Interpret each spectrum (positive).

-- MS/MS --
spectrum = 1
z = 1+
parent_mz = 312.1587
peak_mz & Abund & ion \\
69.0704 & 13 & C5H9+ \\
84.0809 & 6 & C5H10N+ tetrahydropyridinium (piperidine type) \\
84.9597 & 4 &  \\
86.0967 & 7 & C5H12N+ from *N1CCCCC1 \\
112.0758 & 43 & C6H10NO+ from *C(=O)N1CCCCC1 \\
131.0492 & 7 & C9H7O+ \\
141.0701 & 17 & C11H9+ \\
161.0599 & 6 & C10H9O2+ \\
164.1069 & 5 & C10H14NO+ from *C=CC=CC(=O)N1CCCCC1 \\
169.0650 & 49 & C12H9O+ \\
197.0597 & 16 & C13H9O2+ \\
199.0757 & 21 & C13H11O2+ from *C=CC=CC=Cc1ccc2c(c1)OCO2 \\
227.0706 & 100 & C14H11O3+ from *C(=O)C=CC=CC=Cc1ccc2c(c1)OCO2 \\
228.0734 & 9 &  \\
248.9010 & 14 &  \\
266.9102 & 7 &  \\
312.1588 & 20 & C19H22NO3+ (precursor) \\
Result: [M+H]+ of C19H21NO3, probably Piperettine, O=C(C=CC=CC=Cc1ccc2c(c1)OCO2)N1CCCCC1. Class: Benzodioxoles. Estimated probability 0.72. RT 346 s.
Ranked candidates for C19H21NO3 [M+H]+: Piperettine, O=C(C=CC=CC=Cc1ccc2c(c1)OCO2)N1CCCCC1, p=72%; not listed, p=28%

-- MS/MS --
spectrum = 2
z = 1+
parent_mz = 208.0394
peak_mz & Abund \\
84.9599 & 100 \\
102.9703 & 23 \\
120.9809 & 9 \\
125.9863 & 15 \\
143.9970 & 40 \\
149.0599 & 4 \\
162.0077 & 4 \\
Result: Likely calcium adduct ion: CaC7H10N3O2+. Estimated probability 0.80. RT 347 s.

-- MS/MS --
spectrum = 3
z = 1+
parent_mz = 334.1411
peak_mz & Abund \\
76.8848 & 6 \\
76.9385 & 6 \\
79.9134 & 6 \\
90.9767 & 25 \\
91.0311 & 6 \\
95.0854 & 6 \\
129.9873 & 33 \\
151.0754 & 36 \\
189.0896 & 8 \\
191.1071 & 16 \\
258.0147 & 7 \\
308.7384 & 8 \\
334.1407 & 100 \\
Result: Composition C19H21NNaO3+; not identified further. This ion alone may not settle the call. RT 349 s.

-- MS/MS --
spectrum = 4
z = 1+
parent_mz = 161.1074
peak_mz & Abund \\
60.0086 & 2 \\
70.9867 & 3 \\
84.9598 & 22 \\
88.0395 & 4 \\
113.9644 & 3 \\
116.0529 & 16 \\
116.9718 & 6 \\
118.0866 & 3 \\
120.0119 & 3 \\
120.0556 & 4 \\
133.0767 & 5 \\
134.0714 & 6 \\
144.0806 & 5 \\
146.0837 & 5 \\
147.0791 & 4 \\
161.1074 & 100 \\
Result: Ion C10H13N2+, likely [M+H]+ of C10H12N2; structure open. RT 350 s.

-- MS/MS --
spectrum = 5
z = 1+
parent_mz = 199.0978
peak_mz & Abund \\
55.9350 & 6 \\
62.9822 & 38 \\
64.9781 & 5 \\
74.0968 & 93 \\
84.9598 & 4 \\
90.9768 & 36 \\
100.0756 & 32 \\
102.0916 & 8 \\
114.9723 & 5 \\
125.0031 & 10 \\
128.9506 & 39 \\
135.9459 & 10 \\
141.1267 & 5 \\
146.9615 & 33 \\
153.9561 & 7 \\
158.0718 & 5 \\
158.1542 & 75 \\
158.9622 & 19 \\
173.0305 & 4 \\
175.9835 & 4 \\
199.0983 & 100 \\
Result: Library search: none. Formula: undetermined. RT 351 s.

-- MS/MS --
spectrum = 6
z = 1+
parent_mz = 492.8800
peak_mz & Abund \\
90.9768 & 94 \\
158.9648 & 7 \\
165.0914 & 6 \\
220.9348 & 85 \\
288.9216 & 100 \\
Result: Likely inorganic or metal-containing ion. Estimated probability 0.80. RT 352 s.

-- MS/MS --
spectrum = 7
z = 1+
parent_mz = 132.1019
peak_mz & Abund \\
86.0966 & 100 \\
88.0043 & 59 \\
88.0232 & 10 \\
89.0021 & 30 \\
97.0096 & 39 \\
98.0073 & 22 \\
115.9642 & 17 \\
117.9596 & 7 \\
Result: [M+H]+ of C6H13NO2; a weak lead is Leucine, CC(C)CC(N)C(=O)O or something close to it. Some main peaks are unassigned, so the spectrum may be mixed. RT 353 s.

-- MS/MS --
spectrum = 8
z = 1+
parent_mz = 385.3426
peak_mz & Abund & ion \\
57.0704 & 4 & C4H9+ \\
60.0813 & 5 & C3H10N+ \\
84.0809 & 62 & C5H10N+ \\
85.0285 & 100 & C4H5O2+ \\
129.1024 & 52 & C6H13N2O+ \\
130.0862 & 35 & C6H12NO2+ \\
147.1129 & 15 & C6H15N2O2+ \\
232.9296 & 5 &  \\
327.2541 & 6 &  \\
385.3435 & 35 & C22H45N2O3+ (precursor) \\
Result: [M+H]+ of C22H44N2O3; probably Lys-C16:0, CCCCCCCCCCCCCCCC(=O)NC(CCCCN)C(=O)O or a near isomer. Class: Carboxylic acids and derivatives. Estimated probability 0.71. RT 353 s.
Ranked candidates for C22H44N2O3 [M+H]+: Lys-C16:0, CCCCCCCCCCCCCCCC(=O)NC(CCCCN)C(=O)O, p=71%; 2-amino-6-(hexadecanoylamino)hexanoic acid, CCCCCCCCCCCCCCCC(=O)NCCCCC(N)C(=O)O, p=4%; not listed, p=25%

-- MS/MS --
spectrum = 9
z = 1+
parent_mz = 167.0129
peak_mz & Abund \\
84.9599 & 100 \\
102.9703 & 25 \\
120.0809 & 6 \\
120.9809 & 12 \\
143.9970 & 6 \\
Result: Likely inorganic or metal-containing ion. Estimated probability 0.80. RT 354 s.

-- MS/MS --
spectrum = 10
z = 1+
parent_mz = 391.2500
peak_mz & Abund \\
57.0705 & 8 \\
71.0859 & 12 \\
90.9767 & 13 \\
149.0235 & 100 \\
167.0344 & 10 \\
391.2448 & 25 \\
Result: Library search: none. Formula: undetermined. By mass alone: 71.0859 C5H11+, 57.0705 C4H9+. RT 355 s.

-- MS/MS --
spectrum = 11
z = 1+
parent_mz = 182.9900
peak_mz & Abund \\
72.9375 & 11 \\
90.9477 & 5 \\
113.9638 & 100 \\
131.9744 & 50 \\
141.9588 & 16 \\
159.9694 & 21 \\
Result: Likely inorganic or metal-containing ion. Estimated probability 0.80. RT 355 s.

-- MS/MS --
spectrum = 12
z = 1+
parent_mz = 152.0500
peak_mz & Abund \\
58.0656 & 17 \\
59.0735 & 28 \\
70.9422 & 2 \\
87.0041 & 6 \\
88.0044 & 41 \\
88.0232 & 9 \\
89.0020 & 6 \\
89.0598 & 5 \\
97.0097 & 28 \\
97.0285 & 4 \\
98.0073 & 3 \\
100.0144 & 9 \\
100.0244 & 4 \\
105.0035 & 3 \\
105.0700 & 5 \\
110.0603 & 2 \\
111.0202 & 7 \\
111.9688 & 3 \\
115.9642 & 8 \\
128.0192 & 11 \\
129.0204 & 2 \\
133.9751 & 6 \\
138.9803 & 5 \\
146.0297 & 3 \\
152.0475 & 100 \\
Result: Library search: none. Formula: undetermined. By mass alone: 89.0598 C4H9O2+, 58.0656 C3H8N+. RT 355 s.

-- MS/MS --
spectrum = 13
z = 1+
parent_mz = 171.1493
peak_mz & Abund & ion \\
72.0447 & 64 & C3H6NO+ \\
83.0857 & 16 & C6H11+ \\
88.9527 & 93 &  \\
89.0711 & 80 & C3H9N2O+ \\
100.1122 & 13 & C6H14N+ \\
106.9632 & 22 &  \\
124.9737 & 10 &  \\
130.0612 & 9 &  \\
130.9664 & 8 &  \\
147.9896 & 4 &  \\
148.9774 & 14 &  \\
171.1494 & 100 & C9H19N2O+ (precursor) \\
Result: Ion C9H19N2O+, likely [M+H]+ of C9H18N2O; structure open. Estimated probability 0.87. RT 356 s.
Ranked candidates for C9H18N2O [M+H]+: 3-Cyclohexyl-1,1-dimethylurea, CN(C)C(=O)NC1CCCCC1, p=32%; 1-Cyclohexyl-3-ethylurea, CCNC(=O)NC1CCCCC1, p=4%; not listed, p=64%

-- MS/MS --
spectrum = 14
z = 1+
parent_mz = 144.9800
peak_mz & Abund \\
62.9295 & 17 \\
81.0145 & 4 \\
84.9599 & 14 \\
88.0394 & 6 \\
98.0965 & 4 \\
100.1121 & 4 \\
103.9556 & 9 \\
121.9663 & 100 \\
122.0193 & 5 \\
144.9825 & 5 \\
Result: Likely inorganic or metal-containing ion. Estimated probability 0.80. RT 357 s.

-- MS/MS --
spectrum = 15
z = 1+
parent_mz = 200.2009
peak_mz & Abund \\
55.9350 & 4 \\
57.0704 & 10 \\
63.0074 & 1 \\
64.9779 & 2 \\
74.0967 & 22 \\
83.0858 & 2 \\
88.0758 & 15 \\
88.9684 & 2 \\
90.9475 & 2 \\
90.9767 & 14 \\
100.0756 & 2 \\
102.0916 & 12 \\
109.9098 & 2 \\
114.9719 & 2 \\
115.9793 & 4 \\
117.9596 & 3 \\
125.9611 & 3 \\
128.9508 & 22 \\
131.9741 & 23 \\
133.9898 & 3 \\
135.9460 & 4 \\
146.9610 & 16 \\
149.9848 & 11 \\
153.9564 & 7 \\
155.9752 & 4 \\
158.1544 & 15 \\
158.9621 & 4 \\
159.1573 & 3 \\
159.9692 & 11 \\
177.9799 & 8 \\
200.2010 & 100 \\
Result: Composition C12H26NO+; not identified further. A better scan would help confirm this. RT 357 s.

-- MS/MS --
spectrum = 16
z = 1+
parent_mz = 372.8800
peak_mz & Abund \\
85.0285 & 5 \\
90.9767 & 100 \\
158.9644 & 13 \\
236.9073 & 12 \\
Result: Likely inorganic or metal-containing ion. Estimated probability 0.80. RT 357 s.

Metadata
Organism: Homo sapiens
MS platform: Q Exactive
Preparation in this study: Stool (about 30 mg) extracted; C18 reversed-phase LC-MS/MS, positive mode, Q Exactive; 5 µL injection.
Clinical group: inflammatory bowel disease
Method: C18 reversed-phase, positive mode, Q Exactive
Material: feces
Data set: SEED - Hyperbaric
